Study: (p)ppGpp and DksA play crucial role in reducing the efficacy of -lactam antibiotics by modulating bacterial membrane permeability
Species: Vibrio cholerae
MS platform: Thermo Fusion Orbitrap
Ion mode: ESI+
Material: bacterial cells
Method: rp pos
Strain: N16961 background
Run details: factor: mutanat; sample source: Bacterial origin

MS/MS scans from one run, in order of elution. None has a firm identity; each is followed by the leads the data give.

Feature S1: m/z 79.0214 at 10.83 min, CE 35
54.7211 <0.03>, 55.3714 <0.03>, 55.6059 <0.03>, 58.5316 <0.02>, 61.0110 <0.19> (C2H5S+ (loss of H2O)), 62.0187 <0.07>, 62.9903 <0.04> (CH3OS+ (loss of CH4)), 63.9981 <1.00>, 67.0933 <0.03>, 70.2215 <0.03>, 72.9182 <0.03>, 74.4383 <0.02>, 79.0217 <0.87> (C2H7OS+ (precursor))
[M+H]+ of C2H6OS, probably Dimethyl sulfoxide, C[S+](C)[O-]. A better scan would help confirm this.
Ranked candidates for C2H6OS [M+H]+: 84% Dimethyl sulfoxide, C[S+](C)[O-]; 16% other

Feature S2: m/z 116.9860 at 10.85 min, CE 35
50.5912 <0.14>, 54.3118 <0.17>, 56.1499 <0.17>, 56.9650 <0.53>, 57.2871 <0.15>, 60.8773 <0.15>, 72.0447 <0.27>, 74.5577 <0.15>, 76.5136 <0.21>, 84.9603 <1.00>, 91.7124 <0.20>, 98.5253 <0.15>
Reads as inorganic or metal-containing ion. A better scan would help confirm this.

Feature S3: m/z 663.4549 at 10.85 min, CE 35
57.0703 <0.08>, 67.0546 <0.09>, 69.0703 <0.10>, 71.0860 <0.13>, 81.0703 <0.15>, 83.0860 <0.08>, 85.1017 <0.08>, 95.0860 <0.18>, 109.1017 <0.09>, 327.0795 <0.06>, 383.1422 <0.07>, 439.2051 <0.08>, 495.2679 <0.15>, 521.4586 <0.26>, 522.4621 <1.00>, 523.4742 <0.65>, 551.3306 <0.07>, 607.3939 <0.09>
Best ion formula, uncertain: C42H64O4P+. A better scan would help confirm this. The spectrum may be mixed.

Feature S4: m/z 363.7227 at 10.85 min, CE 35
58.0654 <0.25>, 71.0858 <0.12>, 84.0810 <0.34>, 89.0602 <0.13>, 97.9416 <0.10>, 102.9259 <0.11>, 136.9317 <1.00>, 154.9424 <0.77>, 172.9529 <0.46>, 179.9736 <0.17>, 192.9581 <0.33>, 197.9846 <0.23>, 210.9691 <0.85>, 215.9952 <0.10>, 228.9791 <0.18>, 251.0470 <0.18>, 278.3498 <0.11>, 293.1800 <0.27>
Reads as multiply charged ion. This ion alone may not settle the call. The spectrum may be mixed.

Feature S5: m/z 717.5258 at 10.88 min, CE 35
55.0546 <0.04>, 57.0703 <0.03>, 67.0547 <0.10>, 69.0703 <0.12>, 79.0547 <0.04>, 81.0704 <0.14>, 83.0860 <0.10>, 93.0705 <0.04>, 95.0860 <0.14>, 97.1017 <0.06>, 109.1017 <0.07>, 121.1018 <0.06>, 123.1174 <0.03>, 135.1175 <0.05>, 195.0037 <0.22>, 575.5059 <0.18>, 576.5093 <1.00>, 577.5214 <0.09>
The ion is C39H75NO8P+. The selected precursor is its M+1 isotope peak.

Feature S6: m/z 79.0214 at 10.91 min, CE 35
59.9015 <0.02>, 61.0110 <0.19> (C2H5S+ (loss of H2O)), 62.0187 <0.06>, 62.9901 <0.03>, 63.9982 <1.00>, 66.3973 <0.02>, 74.4724 <0.02>, 79.0217 <0.74> (C2H7OS+ (precursor))
C2H6OS, seen as [M+H]+; assigned to Dimethyl sulfoxide, C[S+](C)[O-].
Ranked candidates for C2H6OS [M+H]+: 90% Dimethyl sulfoxide, C[S+](C)[O-]; 10% other

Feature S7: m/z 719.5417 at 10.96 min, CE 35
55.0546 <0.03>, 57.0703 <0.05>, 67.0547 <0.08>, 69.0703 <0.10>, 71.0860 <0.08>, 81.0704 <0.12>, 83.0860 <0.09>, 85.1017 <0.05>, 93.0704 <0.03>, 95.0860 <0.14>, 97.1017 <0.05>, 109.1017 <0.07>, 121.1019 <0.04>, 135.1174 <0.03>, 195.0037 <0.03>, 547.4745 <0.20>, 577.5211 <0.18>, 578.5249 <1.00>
The ion is C39H77NO8P+. The selected precursor is its M+1 isotope peak.

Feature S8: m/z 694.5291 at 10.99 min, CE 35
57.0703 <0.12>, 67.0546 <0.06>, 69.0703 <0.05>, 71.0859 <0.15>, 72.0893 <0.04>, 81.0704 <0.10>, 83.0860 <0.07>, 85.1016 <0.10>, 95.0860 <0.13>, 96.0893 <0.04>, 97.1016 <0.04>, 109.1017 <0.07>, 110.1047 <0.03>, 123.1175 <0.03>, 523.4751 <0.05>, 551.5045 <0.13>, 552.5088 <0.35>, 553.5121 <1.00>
Mass differences fit C2H8NO4P to 553.5121. Small ions: 109.1017 C8H13+, 95.0860 C7H11+, 85.1016 C6H13+, 83.0860 C6H11+, 81.0704 C6H9+, 71.0859 C5H11+, 69.0703 C5H9+, 67.0546 C5H7+, 57.0703 C4H9+.
